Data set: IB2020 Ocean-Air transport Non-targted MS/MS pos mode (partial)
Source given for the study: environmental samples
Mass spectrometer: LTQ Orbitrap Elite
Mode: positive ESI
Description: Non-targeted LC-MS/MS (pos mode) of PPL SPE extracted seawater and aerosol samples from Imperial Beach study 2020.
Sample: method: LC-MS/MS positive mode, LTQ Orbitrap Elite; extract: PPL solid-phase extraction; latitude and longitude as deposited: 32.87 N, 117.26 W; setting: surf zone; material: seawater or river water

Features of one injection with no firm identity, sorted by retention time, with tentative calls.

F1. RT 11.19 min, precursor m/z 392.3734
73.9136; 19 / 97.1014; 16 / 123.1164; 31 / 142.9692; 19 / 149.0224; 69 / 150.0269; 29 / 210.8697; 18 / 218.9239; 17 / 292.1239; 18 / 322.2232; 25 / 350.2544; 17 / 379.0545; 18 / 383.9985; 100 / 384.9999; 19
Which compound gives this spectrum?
Ion formula probably C22H50NO4+. Another ion of the same compound would help confirm this.

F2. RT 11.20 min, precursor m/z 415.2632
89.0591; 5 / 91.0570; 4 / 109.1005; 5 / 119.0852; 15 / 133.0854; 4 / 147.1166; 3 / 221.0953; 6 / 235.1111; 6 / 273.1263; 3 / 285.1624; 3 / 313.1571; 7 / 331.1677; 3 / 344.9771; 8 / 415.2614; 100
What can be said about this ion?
Small ions: 147.1166 C11H15+, 133.0854 C6H13O3+, 119.0852 C9H11+, 109.1005 C8H13+, 89.0591 C4H9O2+. Commonly read as 133.0854 (polyethylene glycol unit), 89.0591 (polyethylene glycol unit), though other structures fit. No confident formula. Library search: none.

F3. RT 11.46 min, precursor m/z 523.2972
71.0851; 6 <C5H11+> / 327.0772; 37 <C18H16O4P+> / 328.0805; 7 / 383.1396; 43 <C22H24O4P+> / 384.1430; 9 / 397.1552; 56 <C23H26O4P+> / 398.1585; 13 / 453.2176; 100 <C27H34O4P+ (loss of C5H10)> / 454.2210; 29 / 455.2246; 2 / 467.2331; 34 <C28H36O4P+ (loss of C4H8)> / 468.2365; 10 / 523.2951; 66 <precursor>
Which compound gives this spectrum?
Ion formula probably C32H44O4P+. Estimated probability 0.65.
Ranked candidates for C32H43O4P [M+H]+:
- CCC(C)(C)c1ccc(OP(=O)(Oc2ccc(C(C)(C)C)cc2)Oc2ccc(C(C)(C)CC)cc2)cc1 (in silico) (12%)
- something else (88%)

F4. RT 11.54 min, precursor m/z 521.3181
59.0298; 1 / 71.0848; 2 / 94.9404; 1 / 95.0844; 1 / 225.1090; 38 / 305.1278; 1 / 375.2060; 5 <C22H32O3P+> / 381.1601; 24 <C23H26O3P+> / 385.1778; 2 / 406.2208; 1 / 407.2232; 1 / 451.2380; 75 <C28H36O3P+ (loss of C5H10)> / 489.2260; 1 / 521.3153; 100 <precursor>
What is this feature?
Ion formula probably C33H46O3P+. Estimated probability 0.64.
Ranked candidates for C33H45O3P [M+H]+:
- tris[4-(2-methylbutan-2-yl)phenyl] phosphite, CCC(C)(C)c1ccc(OP(Oc2ccc(C(C)(C)CC)cc2)Oc2ccc(C(C)(C)CC)cc2)cc1 (25%)
- tris[2-(2-methylbutan-2-yl)phenyl] phosphite, CCC(C)(C)c1ccccc1OP(Oc1ccccc1C(C)(C)CC)Oc1ccccc1C(C)(C)CC (6%)
- something else (69%)

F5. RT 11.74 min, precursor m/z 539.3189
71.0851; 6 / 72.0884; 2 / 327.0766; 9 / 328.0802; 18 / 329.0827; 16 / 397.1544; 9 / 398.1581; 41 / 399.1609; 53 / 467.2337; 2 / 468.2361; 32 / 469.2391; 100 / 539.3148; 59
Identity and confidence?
Ion formula probably C33H46O4P+. What was isolated is the M+2 isotope of that ion.

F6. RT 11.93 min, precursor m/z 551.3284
71.0850; 7 <C5H11+> / 85.1006; 7 <C6H13+> / 327.0766; 58 <C18H16O4P+> / 328.0799; 9 / 341.0919; 4 / 397.1545; 95 <C23H26O4P+> / 398.1579; 19 / 411.1702; 40 <C24H28O4P+> / 412.1732; 9 / 467.2325; 61 <C28H36O4P+ (loss of C6H12)> / 468.2360; 18 / 481.2481; 100 <C29H38O4P+ (loss of C5H10)> / 482.2514; 29 / 551.3256; 64 <precursor>
What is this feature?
Ion formula probably C34H48O4P+. Estimated probability 0.66.

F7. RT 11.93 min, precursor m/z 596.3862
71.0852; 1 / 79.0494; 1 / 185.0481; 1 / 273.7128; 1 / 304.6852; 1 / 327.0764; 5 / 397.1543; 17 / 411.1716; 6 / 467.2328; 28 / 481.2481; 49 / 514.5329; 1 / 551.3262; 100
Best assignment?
Precursor loses C2H7N to 551.3262. Tentative formulas, best first: C36H55NO4P+ (score 0.76, explains 86%). If C36H55NO4P+: assigned ions: 551.3262 C34H48O4P+, 481.2481 C29H38O4P+, 467.2328 C28H36O4P+, 411.1716 C24H28O4P+, 397.1543 C23H26O4P+, 327.0764 C18H16O4P+. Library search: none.

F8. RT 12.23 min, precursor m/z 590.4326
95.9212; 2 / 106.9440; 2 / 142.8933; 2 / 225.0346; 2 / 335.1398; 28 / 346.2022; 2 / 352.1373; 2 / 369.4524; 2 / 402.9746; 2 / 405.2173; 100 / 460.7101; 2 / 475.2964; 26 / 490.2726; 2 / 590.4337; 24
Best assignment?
Tentative formulas, best first: C35H61NO4P+ (score 0.30, explains 48%). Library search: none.
